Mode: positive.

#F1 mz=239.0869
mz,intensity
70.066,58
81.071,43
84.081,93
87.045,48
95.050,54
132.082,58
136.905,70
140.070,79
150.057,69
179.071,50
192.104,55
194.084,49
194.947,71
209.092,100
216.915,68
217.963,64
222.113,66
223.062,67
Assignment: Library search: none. No confident formula. Low-mass fragments fit 95.050 C6H7O+, 87.045 C4H7O2+, 81.071 C6H9+, 70.066 C4H8N+. Possible markers: 70.066 (proline immonium). Retention 32 s.

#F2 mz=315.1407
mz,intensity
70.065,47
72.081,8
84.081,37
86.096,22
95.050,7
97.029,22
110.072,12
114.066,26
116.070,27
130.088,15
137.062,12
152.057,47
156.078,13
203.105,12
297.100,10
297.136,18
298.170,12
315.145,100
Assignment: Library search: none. No confident formula. Low-mass fragments fit 116.070 C5H10NO2+, 86.096 C5H12N+, 84.081 C5H10N+, 72.081 C4H10N+, 70.065 C4H8N+. Possible markers: 86.096 (leucine or isoleucine immonium), 84.081 (lysine or pipecolate immonium), 70.065 (proline immonium). Retention 33 s.

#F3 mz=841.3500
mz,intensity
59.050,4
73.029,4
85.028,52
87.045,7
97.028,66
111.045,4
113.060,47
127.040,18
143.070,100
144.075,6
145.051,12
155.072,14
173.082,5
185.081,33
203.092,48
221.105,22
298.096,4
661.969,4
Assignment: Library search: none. No confident formula. Low-mass fragments fit 87.045 C4H7O2+, 85.028 C4H5O2+. Retention 33 s.

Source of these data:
Organism or sample type: Homo sapiens
Mass spectrometer: Q Exactive
Study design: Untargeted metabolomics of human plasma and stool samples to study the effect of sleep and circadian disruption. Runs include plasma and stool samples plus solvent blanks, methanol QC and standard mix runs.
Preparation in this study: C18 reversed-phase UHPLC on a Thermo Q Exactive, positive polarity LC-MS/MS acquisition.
Method: C18 RP-UHPLC, positive mode, Q Exactive
Material: feces
Data set: ONR HumanStudy
